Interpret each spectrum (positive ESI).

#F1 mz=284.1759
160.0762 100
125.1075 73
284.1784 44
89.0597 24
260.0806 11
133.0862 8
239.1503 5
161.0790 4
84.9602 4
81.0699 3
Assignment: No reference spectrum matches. Ranked ion formulas (unconfirmed): C17H22N3O+, score 0.64. If right, neutral C17H21N3O, [M+H]+. If C17H22N3O+: main product ions: 160.0762 C10H10NO+, 125.1075 C7H13N2+. RT = 2.5 min

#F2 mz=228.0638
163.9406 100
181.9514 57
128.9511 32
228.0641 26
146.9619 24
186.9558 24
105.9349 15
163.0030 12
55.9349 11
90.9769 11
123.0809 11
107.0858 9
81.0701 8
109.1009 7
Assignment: Ion formula C11H11NNaO3+; adduct and structure open. This ion alone may not settle the call. RT = 2.8 min

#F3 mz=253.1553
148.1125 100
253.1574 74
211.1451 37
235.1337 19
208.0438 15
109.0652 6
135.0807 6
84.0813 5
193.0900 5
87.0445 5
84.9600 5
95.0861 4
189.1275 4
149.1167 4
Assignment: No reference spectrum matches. Ranked ion formulas (unconfirmed): C13H21N2O3+, score 0.22. Neutral losses: C2H2O to 211.1451. Fragments with one fitting formula: 148.1125 C10H14N+, 135.0807 C9H11O+, 109.0652 C7H9O+. RT = 3.5 min

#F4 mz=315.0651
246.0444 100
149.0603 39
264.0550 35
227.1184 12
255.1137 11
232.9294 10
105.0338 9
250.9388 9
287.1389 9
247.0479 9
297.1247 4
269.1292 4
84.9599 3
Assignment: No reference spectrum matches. Ranked ion formulas (unconfirmed): C12H15N2O6S+, score 0.81; C15H12ClN4O2+, score 0.13. If right, neutral C12H14N2O6S, [M+H]+. If C12H15N2O6S+: main product ions: 246.0444 C9H12NO5S+, 149.0603 C9H9O2+, 105.0338 C7H5O+. RT = 3.8 min

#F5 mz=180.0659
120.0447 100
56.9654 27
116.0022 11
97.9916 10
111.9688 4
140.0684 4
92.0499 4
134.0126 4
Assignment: [M+H]+ of C9H9NO3; best candidate, uncertain: N-Acetylanthranilic acid, CC(=O)Nc1ccccc1C(=O)O. (p = 0.55). RT = 3.8 min.
Assigned peaks: 120.0447: C7H6NO+ loss of C2H4O2
Chance of each structure for C9H9NO3 [M+H]+: N-Acetylanthranilic acid, CC(=O)Nc1ccccc1C(=O)O (55%) | Methyl N-formylanthranilate, COC(=O)c1ccccc1NC=O (5%) | something else (40%)

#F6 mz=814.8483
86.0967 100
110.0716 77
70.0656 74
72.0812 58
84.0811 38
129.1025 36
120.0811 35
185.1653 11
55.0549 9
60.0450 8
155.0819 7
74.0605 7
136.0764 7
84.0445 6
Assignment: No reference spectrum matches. No confident formula. Fragments with one fitting formula: 155.0819 C7H11N2O2+, 136.0764 C8H10NO+, 129.1025 C6H13N2O+, 120.0811 C8H10N+, 110.0716 C5H8N3+, 86.0967 C5H12N+, 84.0811 C5H10N+, 84.0445 C4H6NO+, 74.0605 C3H8NO+, 72.0812 C4H10N+, 70.0656 C4H8N+, 60.0450 C2H6NO+, 55.0549 C4H7+. Often a marker: 120.0811 (phenylalanine immonium), 110.0716 (histidine immonium), 84.0811 (lysine or pipecolate immonium); isomers are possible. RT = 4.3 min

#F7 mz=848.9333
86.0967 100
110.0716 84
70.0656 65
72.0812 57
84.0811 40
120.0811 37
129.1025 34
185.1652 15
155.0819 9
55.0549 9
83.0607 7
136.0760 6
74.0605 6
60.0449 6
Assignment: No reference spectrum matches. No confident formula. Fragments with one fitting formula: 155.0819 C7H11N2O2+, 136.0760 C8H10NO+, 129.1025 C6H13N2O+, 120.0811 C8H10N+, 110.0716 C5H8N3+, 86.0967 C5H12N+, 84.0811 C5H10N+, 83.0607 C4H7N2+, 74.0605 C3H8NO+, 72.0812 C4H10N+, 70.0656 C4H8N+, 60.0449 C2H6NO+, 55.0549 C4H7+. Often a marker: 120.0811 (phenylalanine immonium), 110.0716 (histidine immonium), 86.0967 (leucine or isoleucine immonium); isomers are possible. RT = 4.3 min

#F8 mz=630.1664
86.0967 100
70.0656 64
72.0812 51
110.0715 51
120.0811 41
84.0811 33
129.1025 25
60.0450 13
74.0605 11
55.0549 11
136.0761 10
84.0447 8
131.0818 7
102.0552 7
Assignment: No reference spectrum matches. Ranked ion formulas (unconfirmed): C20H33N5O16P+, score 0.14. Fragments with one fitting formula: 136.0761 C8H10NO+, 131.0818 C5H11N2O2+, 129.1025 C6H13N2O+, 120.0811 C8H10N+, 110.0715 C5H8N3+, 102.0552 C4H8NO2+, 86.0967 C5H12N+, 84.0811 C5H10N+, 84.0447 C4H6NO+, 74.0605 C3H8NO+, 72.0812 C4H10N+, 70.0656 C4H8N+, 60.0450 C2H6NO+, 55.0549 C4H7+. Often a marker: 120.0811 (phenylalanine immonium), 110.0715 (histidine immonium), 86.0967 (leucine or isoleucine immonium); isomers are possible. RT = 4.4 min

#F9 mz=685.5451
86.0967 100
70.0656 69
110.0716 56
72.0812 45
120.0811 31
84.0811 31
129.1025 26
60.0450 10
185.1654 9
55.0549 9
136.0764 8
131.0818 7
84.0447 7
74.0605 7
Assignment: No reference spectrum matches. No confident formula. Fragments with one fitting formula: 136.0764 C8H10NO+, 131.0818 C5H11N2O2+, 129.1025 C6H13N2O+, 120.0811 C8H10N+, 110.0716 C5H8N3+, 86.0967 C5H12N+, 84.0811 C5H10N+, 84.0447 C4H6NO+, 74.0605 C3H8NO+, 72.0812 C4H10N+, 70.0656 C4H8N+, 60.0450 C2H6NO+, 55.0549 C4H7+. Often a marker: 120.0811 (phenylalanine immonium), 110.0716 (histidine immonium), 86.0967 (leucine or isoleucine immonium); isomers are possible. RT = 4.4 min

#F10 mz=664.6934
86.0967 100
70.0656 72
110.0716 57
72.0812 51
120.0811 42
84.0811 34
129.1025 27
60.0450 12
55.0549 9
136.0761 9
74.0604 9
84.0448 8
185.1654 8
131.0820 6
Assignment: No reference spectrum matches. No confident formula. Fragments with one fitting formula: 136.0761 C8H10NO+, 131.0820 C5H11N2O2+, 129.1025 C6H13N2O+, 120.0811 C8H10N+, 110.0716 C5H8N3+, 86.0967 C5H12N+, 84.0811 C5H10N+, 84.0448 C4H6NO+, 74.0604 C3H8NO+, 72.0812 C4H10N+, 70.0656 C4H8N+, 60.0450 C2H6NO+, 55.0549 C4H7+. Often a marker: 120.0811 (phenylalanine immonium), 110.0716 (histidine immonium), 86.0967 (leucine or isoleucine immonium); isomers are possible. RT = 4.4 min

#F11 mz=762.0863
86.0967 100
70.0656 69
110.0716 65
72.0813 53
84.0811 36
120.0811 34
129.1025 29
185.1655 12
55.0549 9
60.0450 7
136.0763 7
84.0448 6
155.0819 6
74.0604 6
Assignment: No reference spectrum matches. No confident formula. Fragments with one fitting formula: 155.0819 C7H11N2O2+, 136.0763 C8H10NO+, 129.1025 C6H13N2O+, 120.0811 C8H10N+, 110.0716 C5H8N3+, 86.0967 C5H12N+, 84.0811 C5H10N+, 84.0448 C4H6NO+, 74.0604 C3H8NO+, 72.0813 C4H10N+, 70.0656 C4H8N+, 60.0450 C2H6NO+, 55.0549 C4H7+. Often a marker: 120.0811 (phenylalanine immonium), 110.0716 (histidine immonium), 84.0811 (lysine or pipecolate immonium); isomers are possible. RT = 4.4 min

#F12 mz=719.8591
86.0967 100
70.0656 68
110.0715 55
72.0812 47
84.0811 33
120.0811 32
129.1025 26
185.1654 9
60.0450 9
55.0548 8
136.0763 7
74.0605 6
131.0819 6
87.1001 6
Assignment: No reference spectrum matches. No confident formula. Fragments with one fitting formula: 136.0763 C8H10NO+, 131.0819 C5H11N2O2+, 129.1025 C6H13N2O+, 120.0811 C8H10N+, 110.0715 C5H8N3+, 86.0967 C5H12N+, 84.0811 C5H10N+, 74.0605 C3H8NO+, 72.0812 C4H10N+, 70.0656 C4H8N+, 60.0450 C2H6NO+, 55.0548 C4H7+. Often a marker: 120.0811 (phenylalanine immonium), 110.0715 (histidine immonium), 86.0967 (leucine or isoleucine immonium); isomers are possible. RT = 4.4 min

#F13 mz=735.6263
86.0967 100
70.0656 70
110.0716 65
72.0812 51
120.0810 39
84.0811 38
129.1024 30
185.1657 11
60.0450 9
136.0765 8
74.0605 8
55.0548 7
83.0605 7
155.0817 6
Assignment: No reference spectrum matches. No confident formula. Fragments with one fitting formula: 136.0765 C8H10NO+, 129.1024 C6H13N2O+, 120.0810 C8H10N+, 110.0716 C5H8N3+, 86.0967 C5H12N+, 84.0811 C5H10N+, 83.0605 C4H7N2+, 74.0605 C3H8NO+, 72.0812 C4H10N+, 70.0656 C4H8N+, 60.0450 C2H6NO+, 55.0548 C4H7+. Often a marker: 120.0810 (phenylalanine immonium), 110.0716 (histidine immonium), 84.0811 (lysine or pipecolate immonium); isomers are possible. RT = 4.5 min

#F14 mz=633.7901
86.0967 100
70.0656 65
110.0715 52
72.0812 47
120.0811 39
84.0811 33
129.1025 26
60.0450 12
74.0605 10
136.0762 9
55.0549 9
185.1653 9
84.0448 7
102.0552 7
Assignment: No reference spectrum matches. No confident formula. Fragments with one fitting formula: 136.0762 C8H10NO+, 129.1025 C6H13N2O+, 120.0811 C8H10N+, 110.0715 C5H8N3+, 102.0552 C4H8NO2+, 86.0967 C5H12N+, 84.0811 C5H10N+, 84.0448 C4H6NO+, 74.0605 C3H8NO+, 72.0812 C4H10N+, 70.0656 C4H8N+, 60.0450 C2H6NO+, 55.0549 C4H7+. Often a marker: 120.0811 (phenylalanine immonium), 110.0715 (histidine immonium), 86.0967 (leucine or isoleucine immonium); isomers are possible. RT = 4.5 min

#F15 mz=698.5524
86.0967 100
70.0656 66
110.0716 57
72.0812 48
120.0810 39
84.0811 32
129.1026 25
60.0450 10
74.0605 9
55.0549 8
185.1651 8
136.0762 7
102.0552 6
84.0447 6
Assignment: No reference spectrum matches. No confident formula. Fragments with one fitting formula: 136.0762 C8H10NO+, 129.1026 C6H13N2O+, 120.0810 C8H10N+, 110.0716 C5H8N3+, 102.0552 C4H8NO2+, 86.0967 C5H12N+, 84.0811 C5H10N+, 84.0447 C4H6NO+, 74.0605 C3H8NO+, 72.0812 C4H10N+, 70.0656 C4H8N+, 60.0450 C2H6NO+, 55.0549 C4H7+. Often a marker: 120.0810 (phenylalanine immonium), 110.0716 (histidine immonium), 86.0967 (leucine or isoleucine immonium); isomers are possible. RT = 4.5 min

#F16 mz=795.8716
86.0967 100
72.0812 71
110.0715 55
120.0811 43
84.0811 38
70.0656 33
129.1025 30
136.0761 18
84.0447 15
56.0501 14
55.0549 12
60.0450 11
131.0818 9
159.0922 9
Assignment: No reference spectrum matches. No confident formula. Fragments with one fitting formula: 159.0922 C10H11N2+, 136.0761 C8H10NO+, 131.0818 C5H11N2O2+, 129.1025 C6H13N2O+, 120.0811 C8H10N+, 110.0715 C5H8N3+, 86.0967 C5H12N+, 84.0811 C5H10N+, 84.0447 C4H6NO+, 72.0812 C4H10N+, 70.0656 C4H8N+, 60.0450 C2H6NO+, 56.0501 C3H6N+, 55.0549 C4H7+. Often a marker: 136.0761 (tyrosine immonium), 120.0811 (phenylalanine immonium), 110.0715 (histidine immonium); isomers are possible. RT = 4.6 min

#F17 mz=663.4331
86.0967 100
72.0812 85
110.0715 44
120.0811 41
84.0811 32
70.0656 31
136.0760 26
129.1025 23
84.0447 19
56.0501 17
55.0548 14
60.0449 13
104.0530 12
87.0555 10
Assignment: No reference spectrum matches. Ranked ion formulas (unconfirmed): C35H59N4O8+, score 0.11. Fragments with one fitting formula: 136.0760 C8H10NO+, 129.1025 C6H13N2O+, 120.0811 C8H10N+, 110.0715 C5H8N3+, 87.0555 C3H7N2O+, 86.0967 C5H12N+, 84.0811 C5H10N+, 84.0447 C4H6NO+, 72.0812 C4H10N+, 70.0656 C4H8N+, 60.0449 C2H6NO+, 56.0501 C3H6N+, 55.0548 C4H7+. Often a marker: 136.0760 (tyrosine immonium), 120.0811 (phenylalanine immonium), 110.0715 (histidine immonium); isomers are possible. RT = 4.6 min

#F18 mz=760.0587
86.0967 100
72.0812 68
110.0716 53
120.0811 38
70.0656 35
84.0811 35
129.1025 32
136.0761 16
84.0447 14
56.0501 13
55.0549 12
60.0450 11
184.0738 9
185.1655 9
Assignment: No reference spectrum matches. No confident formula. Fragments with one fitting formula: 136.0761 C8H10NO+, 129.1025 C6H13N2O+, 120.0811 C8H10N+, 110.0716 C5H8N3+, 86.0967 C5H12N+, 84.0811 C5H10N+, 84.0447 C4H6NO+, 72.0812 C4H10N+, 70.0656 C4H8N+, 60.0450 C2H6NO+, 56.0501 C3H6N+, 55.0549 C4H7+. Often a marker: 136.0761 (tyrosine immonium), 120.0811 (phenylalanine immonium), 110.0716 (histidine immonium); isomers are possible. RT = 4.6 min

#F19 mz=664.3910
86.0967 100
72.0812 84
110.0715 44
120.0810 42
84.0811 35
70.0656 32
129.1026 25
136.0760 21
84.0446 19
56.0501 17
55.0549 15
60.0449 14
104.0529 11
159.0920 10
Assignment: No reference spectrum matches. No confident formula. Fragments with one fitting formula: 159.0920 C10H11N2+, 136.0760 C8H10NO+, 129.1026 C6H13N2O+, 120.0810 C8H10N+, 110.0715 C5H8N3+, 86.0967 C5H12N+, 84.0811 C5H10N+, 84.0446 C4H6NO+, 72.0812 C4H10N+, 70.0656 C4H8N+, 60.0449 C2H6NO+, 56.0501 C3H6N+, 55.0549 C4H7+. Often a marker: 136.0760 (tyrosine immonium), 120.0810 (phenylalanine immonium), 110.0715 (histidine immonium); isomers are possible. RT = 4.6 min

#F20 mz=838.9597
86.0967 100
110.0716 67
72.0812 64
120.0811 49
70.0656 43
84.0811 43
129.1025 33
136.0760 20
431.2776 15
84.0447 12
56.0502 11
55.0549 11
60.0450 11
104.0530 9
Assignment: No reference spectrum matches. No confident formula. Fragments with one fitting formula: 136.0760 C8H10NO+, 129.1025 C6H13N2O+, 120.0811 C8H10N+, 110.0716 C5H8N3+, 86.0967 C5H12N+, 84.0811 C5H10N+, 84.0447 C4H6NO+, 72.0812 C4H10N+, 70.0656 C4H8N+, 60.0450 C2H6NO+, 56.0502 C3H6N+, 55.0549 C4H7+. Often a marker: 136.0760 (tyrosine immonium), 120.0811 (phenylalanine immonium), 110.0716 (histidine immonium); isomers are possible. RT = 4.7 min

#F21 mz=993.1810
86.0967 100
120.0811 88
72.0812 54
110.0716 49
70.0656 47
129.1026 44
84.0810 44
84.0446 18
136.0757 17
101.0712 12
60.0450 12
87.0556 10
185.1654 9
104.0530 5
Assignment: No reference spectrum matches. No confident formula. Fragments with one fitting formula: 129.1026 C6H13N2O+, 120.0811 C8H10N+, 110.0716 C5H8N3+, 101.0712 C4H9N2O+, 87.0556 C3H7N2O+, 86.0967 C5H12N+, 84.0810 C5H10N+, 84.0446 C4H6NO+, 72.0812 C4H10N+, 70.0656 C4H8N+, 60.0450 C2H6NO+. Often a marker: 120.0811 (phenylalanine immonium), 110.0716 (histidine immonium), 86.0967 (leucine or isoleucine immonium); isomers are possible. RT = 4.8 min

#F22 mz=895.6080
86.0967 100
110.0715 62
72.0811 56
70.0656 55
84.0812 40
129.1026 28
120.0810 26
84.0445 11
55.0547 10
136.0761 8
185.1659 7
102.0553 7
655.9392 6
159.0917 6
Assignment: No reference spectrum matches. No confident formula. Fragments with one fitting formula: 159.0917 C10H11N2+, 136.0761 C8H10NO+, 129.1026 C6H13N2O+, 120.0810 C8H10N+, 110.0715 C5H8N3+, 102.0553 C4H8NO2+, 86.0967 C5H12N+, 84.0812 C5H10N+, 84.0445 C4H6NO+, 72.0811 C4H10N+, 70.0656 C4H8N+, 55.0547 C4H7+. Often a marker: 120.0810 (phenylalanine immonium), 110.0715 (histidine immonium), 86.0967 (leucine or isoleucine immonium); isomers are possible. RT = 5.1 min

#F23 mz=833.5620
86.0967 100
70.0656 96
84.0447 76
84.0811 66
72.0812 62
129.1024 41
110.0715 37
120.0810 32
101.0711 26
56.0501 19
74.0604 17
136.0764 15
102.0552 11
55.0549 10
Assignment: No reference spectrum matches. No confident formula. Fragments with one fitting formula: 136.0764 C8H10NO+, 129.1024 C6H13N2O+, 120.0810 C8H10N+, 110.0715 C5H8N3+, 102.0552 C4H8NO2+, 101.0711 C4H9N2O+, 86.0967 C5H12N+, 84.0811 C5H10N+, 84.0447 C4H6NO+, 74.0604 C3H8NO+, 72.0812 C4H10N+, 70.0656 C4H8N+, 56.0501 C3H6N+, 55.0549 C4H7+. Often a marker: 120.0810 (phenylalanine immonium), 110.0715 (histidine immonium), 84.0811 (lysine or pipecolate immonium); isomers are possible. RT = 5.3 min

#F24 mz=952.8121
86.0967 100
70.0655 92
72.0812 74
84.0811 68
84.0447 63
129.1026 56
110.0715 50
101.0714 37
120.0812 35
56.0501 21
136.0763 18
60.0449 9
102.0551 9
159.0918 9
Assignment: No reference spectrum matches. No confident formula. Fragments with one fitting formula: 159.0918 C10H11N2+, 136.0763 C8H10NO+, 129.1026 C6H13N2O+, 120.0812 C8H10N+, 110.0715 C5H8N3+, 102.0551 C4H8NO2+, 101.0714 C4H9N2O+, 86.0967 C5H12N+, 84.0811 C5H10N+, 84.0447 C4H6NO+, 72.0812 C4H10N+, 70.0655 C4H8N+, 60.0449 C2H6NO+, 56.0501 C3H6N+. Often a marker: 136.0763 (tyrosine immonium), 120.0812 (phenylalanine immonium), 110.0715 (histidine immonium); isomers are possible. RT = 5.4 min

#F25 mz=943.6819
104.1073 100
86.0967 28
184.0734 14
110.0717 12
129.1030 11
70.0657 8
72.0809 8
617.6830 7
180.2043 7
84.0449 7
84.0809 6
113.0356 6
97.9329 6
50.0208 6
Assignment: A weak lead: CAR 22:6, C29H45NO4, [2M+H]+. This ion alone may not settle the call. (p = 0.56). RT = 6.3 min.
Assigned peaks: 70.0657: C4H8N+ | 72.0809: C4H10N+ | 84.0449: C4H6NO+ | 84.0809: C5H10N+ | 86.0967: C5H12N+ | 104.1073: C5H14NO+ | 113.0356: C4H5N2O2+ | 129.1030: C6H13N2O+ | 184.0734: C9H12O4+•

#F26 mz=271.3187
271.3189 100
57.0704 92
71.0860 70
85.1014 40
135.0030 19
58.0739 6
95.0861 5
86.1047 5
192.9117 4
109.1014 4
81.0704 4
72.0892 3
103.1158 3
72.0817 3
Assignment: Tentative composition C18H40N+. Class: Organonitrogen compounds. What was isolated is the M+1 isotope of that ion. (p = 0.85). RT = 7.3 min

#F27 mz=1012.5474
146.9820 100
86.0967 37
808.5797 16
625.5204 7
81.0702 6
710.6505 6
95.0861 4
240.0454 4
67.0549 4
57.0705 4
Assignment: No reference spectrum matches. No confident formula. Fragments with one fitting formula: 86.0967 C5H12N+, 81.0702 C6H9+. Often a marker: 86.0967 (leucine or isoleucine immonium); isomers are possible. RT = 7.6 min

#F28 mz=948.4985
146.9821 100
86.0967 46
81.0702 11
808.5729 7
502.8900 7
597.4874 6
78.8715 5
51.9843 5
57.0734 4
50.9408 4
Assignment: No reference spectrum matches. No confident formula. Fragments with one fitting formula: 86.0967 C5H12N+, 81.0702 C6H9+. Often a marker: 86.0967 (leucine or isoleucine immonium); isomers are possible. RT = 8.0 min

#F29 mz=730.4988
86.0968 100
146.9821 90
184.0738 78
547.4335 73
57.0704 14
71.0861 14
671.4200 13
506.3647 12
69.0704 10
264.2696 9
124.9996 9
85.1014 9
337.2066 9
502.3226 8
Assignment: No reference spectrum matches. No confident formula. Fragments with one fitting formula: 86.0968 C5H12N+, 85.1014 C6H13+, 71.0861 C5H11+, 69.0704 C5H9+, 57.0704 C4H9+. RT = 8.1 min
